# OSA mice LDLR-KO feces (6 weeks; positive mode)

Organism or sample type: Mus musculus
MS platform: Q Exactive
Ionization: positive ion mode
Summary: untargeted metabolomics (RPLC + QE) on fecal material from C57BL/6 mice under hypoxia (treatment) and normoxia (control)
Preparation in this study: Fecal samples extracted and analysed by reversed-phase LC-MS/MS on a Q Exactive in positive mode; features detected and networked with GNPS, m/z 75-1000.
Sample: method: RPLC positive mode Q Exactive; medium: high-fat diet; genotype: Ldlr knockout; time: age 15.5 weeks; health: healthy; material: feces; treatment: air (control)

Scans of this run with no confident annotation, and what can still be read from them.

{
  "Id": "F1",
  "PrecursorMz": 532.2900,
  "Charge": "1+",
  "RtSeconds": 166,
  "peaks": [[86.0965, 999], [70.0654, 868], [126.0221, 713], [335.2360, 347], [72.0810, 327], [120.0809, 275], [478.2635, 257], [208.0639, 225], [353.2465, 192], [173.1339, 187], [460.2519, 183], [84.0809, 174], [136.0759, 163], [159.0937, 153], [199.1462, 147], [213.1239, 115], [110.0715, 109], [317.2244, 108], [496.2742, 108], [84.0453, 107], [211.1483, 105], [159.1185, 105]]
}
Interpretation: C26H46NO8S+; most likely C26H45NO8S as [M+H]+. No structure assigned. This scan alone may not settle the call.
Candidates for C26H45NO8S [M+H]+, with the chance of each: CC(CCC(=O)NCCS(=O)(=O)O)C1CCC2(O)C3C(O)CC4CC(O)CC(O)C4(C)C3CCC12C, p=4%; CC(CCC(=O)NCCS(=O)(=O)O)C1CCC2C3C(O)C(O)C4CC(O)CCC4(C)C3CC(O)C12C (in silico), p=3%; CC(CCC(=O)NCCS(=O)(=O)O)C1C(O)CC2C3C(O)C(O)C4CC(O)CCC4(C)C3CCC21C (in silico), p=3%; not listed, p=90%
Peak assignments: 70.0654 = C4H8N+; 72.0810 = C4H10N+; 84.0453 = C4H6NO+; 84.0809 = C5H10N+; 86.0965 = C5H12N+; 120.0809 = C8H10N+; 126.0221 = C2H8NO3S+; 136.0759 = C8H10NO+; 208.0639 = C7H14NO4S+; 211.1483 = C16H19+; 317.2244 = C24H29+; 335.2360 = C24H31O+; 353.2465 = C24H33O2+; 460.2519 = C26H38NO4S+; 478.2635 = C26H40NO5S+; 496.2742 = C26H42NO6S+

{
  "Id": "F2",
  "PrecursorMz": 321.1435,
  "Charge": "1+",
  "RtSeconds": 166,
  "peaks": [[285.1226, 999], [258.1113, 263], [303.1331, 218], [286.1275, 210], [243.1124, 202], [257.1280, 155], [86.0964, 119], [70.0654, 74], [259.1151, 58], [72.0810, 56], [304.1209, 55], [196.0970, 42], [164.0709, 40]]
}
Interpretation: C16H21N2O5+; most likely C16H20N2O5 as [M+H]+. No structure assigned.
Peak assignments: 70.0654 = C4H8N+; 72.0810 = C4H10N+; 86.0964 = C5H12N+; 164.0709 = C9H10NO2+; 196.0970 = C10H14NO3+; 243.1124 = C14H15N2O2+; 257.1280 = C15H17N2O2+; 258.1113 = C15H16NO3+; 285.1226 = C16H17N2O3+; 303.1331 = C16H19N2O4+

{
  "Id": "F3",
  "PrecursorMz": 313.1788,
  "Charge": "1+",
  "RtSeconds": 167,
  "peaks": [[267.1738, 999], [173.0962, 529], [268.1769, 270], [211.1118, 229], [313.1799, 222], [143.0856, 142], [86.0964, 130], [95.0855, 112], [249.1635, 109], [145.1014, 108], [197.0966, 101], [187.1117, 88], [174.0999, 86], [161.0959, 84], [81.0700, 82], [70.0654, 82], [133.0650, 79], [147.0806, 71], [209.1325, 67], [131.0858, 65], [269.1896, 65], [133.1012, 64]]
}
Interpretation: Precursor loses CH2O2 to 267.1738, CH2O2 + H2O to 249.1635. Fragments with one fitting formula: 145.1014 C11H13+, 143.0856 C11H11+, 133.1012 C10H13+, 131.0858 C10H11+, 95.0855 C7H11+, 86.0964 C5H12N+, 81.0700 C6H9+, 70.0654 C4H8N+.

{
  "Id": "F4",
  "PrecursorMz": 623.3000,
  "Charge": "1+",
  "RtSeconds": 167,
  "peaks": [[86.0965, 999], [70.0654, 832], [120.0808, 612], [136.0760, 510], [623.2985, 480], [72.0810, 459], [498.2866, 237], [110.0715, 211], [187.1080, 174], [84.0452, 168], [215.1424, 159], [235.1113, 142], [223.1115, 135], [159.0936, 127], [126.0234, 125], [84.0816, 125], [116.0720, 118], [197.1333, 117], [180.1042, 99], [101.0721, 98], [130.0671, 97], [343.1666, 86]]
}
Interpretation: Best ion formula, uncertain: C28H43N6O10+. The call may need more than this one scan.
Peak assignments: 70.0654 = C4H8N+; 72.0810 = C4H10N+; 84.0452 = C4H6NO+; 84.0816 = C5H10N+; 86.0965 = C5H12N+; 101.0721 = C4H9N2O+; 110.0715 = C5H8N3+; 120.0808 = C8H10N+; 136.0760 = C8H10NO+; 187.1080 = C8H15N2O3+; 197.1333 = C15H17+; 215.1424 = C15H19O+; 223.1115 = C16H15O+; 235.1113 = C17H15O+; 343.1666 = C19H23N2O4+; 498.2866 = C27H38N4O5+•; 623.2985 = C28H43N6O10+ (precursor)

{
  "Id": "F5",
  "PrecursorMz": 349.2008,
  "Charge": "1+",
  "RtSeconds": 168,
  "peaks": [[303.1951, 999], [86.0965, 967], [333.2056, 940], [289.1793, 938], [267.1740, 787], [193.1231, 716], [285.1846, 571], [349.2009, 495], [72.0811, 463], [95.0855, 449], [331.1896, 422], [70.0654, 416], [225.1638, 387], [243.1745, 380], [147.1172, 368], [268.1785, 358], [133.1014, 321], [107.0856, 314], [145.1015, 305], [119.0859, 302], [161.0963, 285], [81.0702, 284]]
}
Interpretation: Precursor loses H2O to 331.1896, CH2O2 to 303.1951, C2H4O2 to 289.1793, CH2O2 + H2O to 285.1846. Fragments with one fitting formula: 147.1172 C11H15+, 145.1015 C11H13+, 133.1014 C10H13+, 119.0859 C9H11+, 107.0856 C8H11+, 95.0855 C7H11+, 86.0965 C5H12N+, 81.0702 C6H9+, 72.0811 C4H10N+, 70.0654 C4H8N+. Commonly read as 86.0965 (leucine or isoleucine immonium), 70.0654 (proline immonium), though other structures fit.

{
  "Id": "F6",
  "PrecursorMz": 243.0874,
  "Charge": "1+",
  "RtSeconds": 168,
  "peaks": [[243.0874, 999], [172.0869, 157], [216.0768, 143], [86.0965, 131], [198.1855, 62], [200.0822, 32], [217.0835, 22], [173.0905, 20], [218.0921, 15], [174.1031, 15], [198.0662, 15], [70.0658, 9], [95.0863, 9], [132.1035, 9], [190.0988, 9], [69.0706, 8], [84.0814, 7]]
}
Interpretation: [M+H]+ of C12H10N4O2, probably lumichrome, Cc1cc2nc3[nH]c(=O)[nH]c(=O)c3nc2cc1C.
Candidates for C12H10N4O2 [M+H]+, with the chance of each: lumichrome, Cc1cc2nc3[nH]c(=O)[nH]c(=O)c3nc2cc1C, p=87%; not listed, p=13%
Peak assignments: 172.0869 = C10H10N3+; 198.0662 = C11H8N3O+; 200.0822 = C11H10N3O+; 216.0768 = C11H10N3O2+; 217.0835 = C11H11N3O2+•; 243.0874 = C12H11N4O2+ (precursor)

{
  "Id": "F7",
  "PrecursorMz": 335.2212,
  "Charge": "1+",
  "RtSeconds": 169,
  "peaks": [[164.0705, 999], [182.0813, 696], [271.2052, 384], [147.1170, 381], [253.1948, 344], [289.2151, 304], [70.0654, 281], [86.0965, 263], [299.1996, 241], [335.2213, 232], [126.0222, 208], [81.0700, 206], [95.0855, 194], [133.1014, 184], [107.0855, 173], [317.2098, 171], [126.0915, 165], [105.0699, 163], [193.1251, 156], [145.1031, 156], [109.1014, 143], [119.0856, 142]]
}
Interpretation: Precursor loses H2O to 317.2098, 2 H2O to 299.1996, CH2O2 to 289.2151, CH2O2 + H2O to 271.2052. Fragments with one fitting formula: 147.1170 C11H15+, 133.1014 C10H13+, 119.0856 C9H11+, 109.1014 C8H13+, 107.0855 C8H11+, 105.0699 C8H9+, 95.0855 C7H11+, 86.0965 C5H12N+, 81.0700 C6H9+, 70.0654 C4H8N+. Commonly read as 86.0965 (leucine or isoleucine immonium), 70.0654 (proline immonium), though other structures fit.

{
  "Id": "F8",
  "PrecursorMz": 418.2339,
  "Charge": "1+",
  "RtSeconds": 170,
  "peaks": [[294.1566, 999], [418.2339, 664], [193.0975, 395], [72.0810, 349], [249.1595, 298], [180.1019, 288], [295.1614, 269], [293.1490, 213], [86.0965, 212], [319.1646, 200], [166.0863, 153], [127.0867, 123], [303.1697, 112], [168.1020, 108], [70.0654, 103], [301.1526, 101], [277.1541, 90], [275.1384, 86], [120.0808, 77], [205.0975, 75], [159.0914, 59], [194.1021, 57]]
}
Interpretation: Candidate ion formulas, none certain: C22H32N3O5+ (94% of fragment height). Fragments with one fitting formula: 159.0914 C10H11N2+, 120.0808 C8H10N+, 86.0965 C5H12N+, 72.0810 C4H10N+, 70.0654 C4H8N+. Commonly read as 86.0965 (leucine or isoleucine immonium), though other structures fit.

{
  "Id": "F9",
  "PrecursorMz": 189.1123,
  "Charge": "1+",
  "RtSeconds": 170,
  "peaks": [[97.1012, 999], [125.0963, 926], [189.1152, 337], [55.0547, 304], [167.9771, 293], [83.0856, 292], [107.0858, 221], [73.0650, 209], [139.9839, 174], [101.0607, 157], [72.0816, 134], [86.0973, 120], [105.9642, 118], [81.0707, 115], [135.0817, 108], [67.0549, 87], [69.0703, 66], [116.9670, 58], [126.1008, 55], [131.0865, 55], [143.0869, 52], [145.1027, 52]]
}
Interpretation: Precursor loses 3 H2O to 135.0817, CH2O2 + H2O to 125.0963. Fragments with one fitting formula: 101.0607 C5H9O2+, 97.1012 C7H13+, 86.0973 C5H12N+, 83.0856 C6H11+, 81.0707 C6H9+, 72.0816 C4H10N+, 69.0703 C5H9+, 67.0549 C5H7+, 55.0547 C4H7+.

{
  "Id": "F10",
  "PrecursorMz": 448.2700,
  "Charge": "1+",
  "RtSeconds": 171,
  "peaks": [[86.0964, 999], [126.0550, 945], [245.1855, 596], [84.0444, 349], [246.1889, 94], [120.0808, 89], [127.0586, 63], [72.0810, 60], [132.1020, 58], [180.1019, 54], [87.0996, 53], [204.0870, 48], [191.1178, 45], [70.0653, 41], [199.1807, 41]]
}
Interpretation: Fragments with one fitting formula: 120.0808 C8H10N+, 86.0964 C5H12N+, 84.0444 C4H6NO+, 72.0810 C4H10N+. Commonly read as 86.0964 (leucine or isoleucine immonium), 84.0444 (glutamate or glutamine fragment), though other structures fit.

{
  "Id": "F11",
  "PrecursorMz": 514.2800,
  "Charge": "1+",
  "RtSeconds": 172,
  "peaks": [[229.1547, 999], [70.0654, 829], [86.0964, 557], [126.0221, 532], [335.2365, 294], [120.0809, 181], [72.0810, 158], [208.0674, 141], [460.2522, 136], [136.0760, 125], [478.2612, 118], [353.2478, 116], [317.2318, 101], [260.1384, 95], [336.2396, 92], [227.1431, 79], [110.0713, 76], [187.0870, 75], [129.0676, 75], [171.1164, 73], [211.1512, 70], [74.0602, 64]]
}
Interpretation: C26H44NO7S+; most likely C26H43NO7S as [M+H]+. No structure assigned.
Candidates for C26H43NO7S [M+H]+, with the chance of each: 7-oxo-taurodeoxycholate, CC(CCC(=O)NCCS(=O)(=O)O)C1CCC2C3C(=O)CC4CC(O)CCC4(C)C3CC(O)C12C, p=18%; CC(CCC(=O)NCCS(=O)(=O)O)C1CCC2C3C(=O)C(O)C4CC(O)CCC4(C)C3CCC12C (in silico), p=4%; CC(CCC(=O)NCCS(=O)(=O)O)C1CC(O)C2=C3CCC4CC(O)CCC4(C)C3CC(O)C21C (in silico), p=3%; not listed, p=75%
Peak assignments: 70.0654 = C4H8N+; 72.0810 = C4H10N+; 74.0602 = C3H8NO+; 86.0964 = C5H12N+; 120.0809 = C8H10N+; 126.0221 = C2H8NO3S+; 136.0760 = C8H10NO+; 171.1164 = C13H15+; 211.1512 = C13H23S+; 227.1431 = C16H19O+; 335.2365 = C24H31O+; 353.2478 = C24H33O2+; 460.2522 = C26H38NO4S+; 478.2612 = C26H40NO5S+

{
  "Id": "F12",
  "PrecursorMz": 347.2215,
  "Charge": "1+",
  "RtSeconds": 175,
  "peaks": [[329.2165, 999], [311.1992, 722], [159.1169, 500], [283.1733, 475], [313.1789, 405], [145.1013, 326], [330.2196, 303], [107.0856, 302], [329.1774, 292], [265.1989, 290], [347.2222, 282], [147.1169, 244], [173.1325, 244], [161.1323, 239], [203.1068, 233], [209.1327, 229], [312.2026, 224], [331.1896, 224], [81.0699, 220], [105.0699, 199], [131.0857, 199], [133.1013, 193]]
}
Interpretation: C21H31O4+; most likely C21H30O4 as [M+H]+. No structure assigned.
Peak assignments: 81.0699 = C6H9+; 105.0699 = C8H9+; 107.0856 = C8H11+; 131.0857 = C10H11+; 133.1013 = C10H13+; 145.1013 = C11H13+; 147.1169 = C11H15+; 159.1169 = C12H15+; 161.1323 = C12H17+; 173.1325 = C13H17+; 203.1068 = C13H15O2+; 311.1992 = C21H27O2+; 313.1789 = C20H25O3+; 331.1896 = C20H27O4+; 347.2222 = C21H31O4+ (precursor)

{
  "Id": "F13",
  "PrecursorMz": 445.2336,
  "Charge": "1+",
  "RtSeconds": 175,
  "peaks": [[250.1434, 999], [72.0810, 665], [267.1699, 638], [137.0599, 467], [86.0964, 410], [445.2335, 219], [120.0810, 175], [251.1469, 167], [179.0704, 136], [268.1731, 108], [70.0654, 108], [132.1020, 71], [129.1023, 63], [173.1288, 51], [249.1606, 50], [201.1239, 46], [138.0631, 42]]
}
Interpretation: [M+H]+ of C24H32N2O6; best candidate, uncertain: JBIR-94, COc1cc(CCC(=O)NCCCCNC(=O)CCc2ccc(O)c(OC)c2)ccc1O. Likely class: Phenols.
Candidates for C24H32N2O6 [M+H]+, with the chance of each: JBIR-94, COc1cc(CCC(=O)NCCCCNC(=O)CCc2ccc(O)c(OC)c2)ccc1O, p=62%; COc1ccc(CCC(=O)NCCCCNC(=O)CCc2ccc(OC)c(O)c2)cc1O (in silico), p=3%; not listed, p=35%
Peak assignments: 70.0654 = C4H8N+; 72.0810 = C4H10N+; 86.0964 = C5H12N+; 120.0810 = C8H10N+; 129.1023 = C6H13N2O+; 132.1020 = C6H14NO2+; 137.0599 = C8H9O2+; 173.1288 = C8H17N2O2+; 179.0704 = C10H11O3+; 201.1239 = C9H17N2O3+; 249.1606 = C14H21N2O2+; 250.1434 = C14H20NO3+; 267.1699 = C14H23N2O3+; 445.2335 = C24H33N2O6+ (precursor)

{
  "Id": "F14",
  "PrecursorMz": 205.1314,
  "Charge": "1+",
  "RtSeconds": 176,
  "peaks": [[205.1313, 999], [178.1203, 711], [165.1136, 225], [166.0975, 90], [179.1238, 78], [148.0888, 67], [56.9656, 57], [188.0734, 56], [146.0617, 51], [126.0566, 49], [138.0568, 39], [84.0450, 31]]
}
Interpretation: Composition C10H18N2NaO+; not identified further. This scan alone may not settle the call.
Peak assignments: 84.0450 = C4H6NO+; 178.1203 = C9H17NNaO+; 205.1313 = C10H18N2NaO+ (precursor)

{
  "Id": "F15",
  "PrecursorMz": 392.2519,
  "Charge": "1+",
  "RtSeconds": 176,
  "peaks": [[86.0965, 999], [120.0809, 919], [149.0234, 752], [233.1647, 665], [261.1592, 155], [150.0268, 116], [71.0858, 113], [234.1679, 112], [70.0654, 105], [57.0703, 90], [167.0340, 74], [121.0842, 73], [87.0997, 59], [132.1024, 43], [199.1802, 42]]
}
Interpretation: Tentatively Leu-Phe-Ile, CCC(C)C(NC(=O)C(Cc1ccccc1)NC(=O)C(N)CC(C)C)C(=O)O or a related isomer (C21H33N3O4, [M+H]+).
Candidates for C21H33N3O4 [M+H]+, with the chance of each: Ile-Phe-Ile, CCC(C)C(N)C(=O)NC(Cc1ccccc1)C(=O)NC(C(=O)O)C(C)CC, p=9%; Leu-Phe-Ile, CCC(C)C(NC(=O)C(Cc1ccccc1)NC(=O)C(N)CC(C)C)C(=O)O, p=7%; Leu-Phe-Leu, CC(C)CC(N)C(=O)NC(Cc1ccccc1)C(=O)NC(CC(C)C)C(=O)O, p=5%; Ile-Phe-Leu, CCC(C)C(N)C(=O)NC(Cc1ccccc1)C(=O)NC(CC(C)C)C(=O)O, p=3%; not listed, p=76%
Peak assignments: 57.0703 = C4H9+; 70.0654 = C4H8N+; 71.0858 = C5H11+; 86.0965 = C5H12N+; 120.0809 = C8H10N+; 132.1024 = C6H14NO2+; 149.0234 = C8H5O3+; 167.0340 = C8H7O4+; 199.1802 = C11H23N2O+; 233.1647 = C14H21N2O+; 261.1592 = C15H21N2O2+

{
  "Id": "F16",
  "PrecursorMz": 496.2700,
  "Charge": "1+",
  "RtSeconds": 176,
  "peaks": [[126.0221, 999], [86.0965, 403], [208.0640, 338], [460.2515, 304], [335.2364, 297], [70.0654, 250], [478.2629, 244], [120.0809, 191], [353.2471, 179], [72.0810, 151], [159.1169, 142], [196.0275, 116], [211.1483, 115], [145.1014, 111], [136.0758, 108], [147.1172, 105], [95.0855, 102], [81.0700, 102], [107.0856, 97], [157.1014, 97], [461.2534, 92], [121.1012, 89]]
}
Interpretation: [M+H-H2O]+ of C26H43NO7S; probably CC(CCC(=O)NCCS(=O)(=O)O)C1CCC2C3C(O)CC4CC(=O)CCC4(C)C3CC(O)C12C or a near isomer.
Candidates, with the chance of each: CC(CCC(=O)NCCS(=O)(=O)O)C1CCC2C3C(O)CC4CC(=O)CCC4(C)C3CC(O)C12C as [M+H-H2O]+, p=19%; CC(CCC(=O)NCCS(=O)(=O)O)C1CCC2C3CCC4CC(=O)CCC4(C)C3=CC(O)C12C as [M+H]+ (in silico), p=11%; not listed, p=70%
Peak assignments: 70.0654 = C4H8N+; 72.0810 = C4H10N+; 81.0700 = C6H9+; 86.0965 = C5H12N+; 95.0855 = C7H11+; 107.0856 = C8H11+; 120.0809 = C8H10N+; 121.1012 = C9H13+; 126.0221 = C2H8NO3S+; 136.0758 = C8H10NO+; 145.1014 = C11H13+; 147.1172 = C11H15+; 157.1014 = C12H13+; 159.1169 = C12H15+; 196.0275 = C5H10NO5S+; 208.0640 = C7H14NO4S+; 211.1483 = C16H19+; 335.2364 = C24H31O+; 353.2471 = C24H33O2+; 460.2515 = C26H38NO4S+; 478.2629 = C26H40NO5S+

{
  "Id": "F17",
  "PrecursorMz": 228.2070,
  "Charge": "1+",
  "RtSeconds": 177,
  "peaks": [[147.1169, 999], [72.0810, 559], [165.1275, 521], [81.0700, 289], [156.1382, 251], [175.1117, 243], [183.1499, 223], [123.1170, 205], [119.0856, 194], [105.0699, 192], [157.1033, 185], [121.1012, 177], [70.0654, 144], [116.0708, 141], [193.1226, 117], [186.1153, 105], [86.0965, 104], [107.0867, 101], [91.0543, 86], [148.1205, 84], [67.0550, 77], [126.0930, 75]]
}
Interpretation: Best ion formula, uncertain: C12H26N3O+. The call may need more than this one scan.
Peak assignments: 67.0550 = C5H7+; 70.0654 = C4H8N+; 72.0810 = C4H10N+; 81.0700 = C6H9+; 86.0965 = C5H12N+; 91.0543 = C7H7+; 105.0699 = C8H9+; 107.0867 = C8H11+; 119.0856 = C9H11+; 121.1012 = C9H13+; 123.1170 = C9H15+; 156.1382 = C9H18NO+; 183.1499 = C10H19N2O+

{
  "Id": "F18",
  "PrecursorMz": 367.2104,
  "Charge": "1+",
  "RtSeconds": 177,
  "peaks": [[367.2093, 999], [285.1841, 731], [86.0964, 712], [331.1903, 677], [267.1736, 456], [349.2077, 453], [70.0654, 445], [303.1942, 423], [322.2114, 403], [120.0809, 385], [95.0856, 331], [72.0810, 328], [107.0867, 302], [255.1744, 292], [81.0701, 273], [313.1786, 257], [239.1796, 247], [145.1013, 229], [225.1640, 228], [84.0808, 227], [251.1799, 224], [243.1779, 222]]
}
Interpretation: Precursor loses 2 H2O to 331.1903, 3 H2O to 313.1786, CH2O2 + H2O to 303.1942. Fragments with one fitting formula: 145.1013 C11H13+, 120.0809 C8H10N+, 107.0867 C8H11+, 95.0856 C7H11+, 86.0964 C5H12N+, 84.0808 C5H10N+, 81.0701 C6H9+, 72.0810 C4H10N+, 70.0654 C4H8N+. Commonly read as 120.0809 (phenylalanine immonium), 86.0964 (leucine or isoleucine immonium), 84.0808 (lysine or pipecolate immonium), though other structures fit.

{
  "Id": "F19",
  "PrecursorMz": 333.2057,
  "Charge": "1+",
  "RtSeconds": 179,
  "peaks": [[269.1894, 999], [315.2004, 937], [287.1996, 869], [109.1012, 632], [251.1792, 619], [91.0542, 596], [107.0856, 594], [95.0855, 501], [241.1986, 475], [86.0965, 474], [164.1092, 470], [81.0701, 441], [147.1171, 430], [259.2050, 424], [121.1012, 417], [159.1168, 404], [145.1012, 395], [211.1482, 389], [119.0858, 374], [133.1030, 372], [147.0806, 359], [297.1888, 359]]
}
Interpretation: Precursor loses CH2O2 to 287.1996, CH2O2 + H2O to 269.1894, C2H2O3 to 259.2050. Fragments with one fitting formula: 159.1168 C12H15+, 147.1171 C11H15+, 145.1012 C11H13+, 121.1012 C9H13+, 119.0858 C9H11+, 109.1012 C8H13+, 107.0856 C8H11+, 95.0855 C7H11+, 91.0542 C7H7+, 86.0965 C5H12N+, 81.0701 C6H9+. Commonly read as 91.0542 (benzyl or tropylium), 86.0965 (leucine or isoleucine immonium), though other structures fit.

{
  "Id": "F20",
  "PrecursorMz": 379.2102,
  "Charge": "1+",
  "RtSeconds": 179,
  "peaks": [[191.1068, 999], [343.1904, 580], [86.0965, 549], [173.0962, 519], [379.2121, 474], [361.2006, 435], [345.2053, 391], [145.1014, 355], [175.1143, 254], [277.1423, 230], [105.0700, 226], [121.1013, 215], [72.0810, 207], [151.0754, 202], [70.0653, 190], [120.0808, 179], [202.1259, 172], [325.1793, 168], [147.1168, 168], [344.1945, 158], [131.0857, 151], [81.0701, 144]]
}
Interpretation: Precursor loses H2O to 361.2006, 2 H2O to 343.1904, 3 H2O to 325.1793. Fragments with one fitting formula: 147.1168 C11H15+, 145.1014 C11H13+, 131.0857 C10H11+, 121.1013 C9H13+, 120.0808 C8H10N+, 105.0700 C8H9+, 86.0965 C5H12N+, 81.0701 C6H9+, 72.0810 C4H10N+, 70.0653 C4H8N+. Commonly read as 120.0808 (phenylalanine immonium), 86.0965 (leucine or isoleucine immonium), 70.0653 (proline immonium), though other structures fit.

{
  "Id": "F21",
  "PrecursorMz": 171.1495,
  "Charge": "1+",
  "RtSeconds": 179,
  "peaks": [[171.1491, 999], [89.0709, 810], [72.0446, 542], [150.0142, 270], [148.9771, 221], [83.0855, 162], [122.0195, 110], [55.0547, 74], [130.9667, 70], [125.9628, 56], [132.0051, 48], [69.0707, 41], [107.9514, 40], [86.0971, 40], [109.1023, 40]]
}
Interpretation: [M+H]+ of C9H18N2O; best candidate, uncertain: 3-Cyclohexyl-1,1-dimethylurea, CN(C)C(=O)NC1CCCCC1.
Candidates for C9H18N2O [M+H]+, with the chance of each: 3-Cyclohexyl-1,1-dimethylurea, CN(C)C(=O)NC1CCCCC1, p=62%; not listed, p=38%
Peak assignments: 55.0547 = C4H7+; 69.0707 = C5H9+; 72.0446 = C3H6NO+; 83.0855 = C6H11+; 86.0971 = C5H12N+; 89.0709 = C3H9N2O+; 109.1023 = C8H13+; 171.1491 = C9H19N2O+ (precursor)

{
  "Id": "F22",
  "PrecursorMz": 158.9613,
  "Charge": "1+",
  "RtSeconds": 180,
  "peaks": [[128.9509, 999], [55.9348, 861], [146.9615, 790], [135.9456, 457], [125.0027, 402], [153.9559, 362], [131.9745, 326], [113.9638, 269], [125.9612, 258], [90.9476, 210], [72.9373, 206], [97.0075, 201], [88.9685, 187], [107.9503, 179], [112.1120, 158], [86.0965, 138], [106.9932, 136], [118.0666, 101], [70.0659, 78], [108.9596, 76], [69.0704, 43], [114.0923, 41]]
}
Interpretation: Reads as inorganic or metal-containing ion.
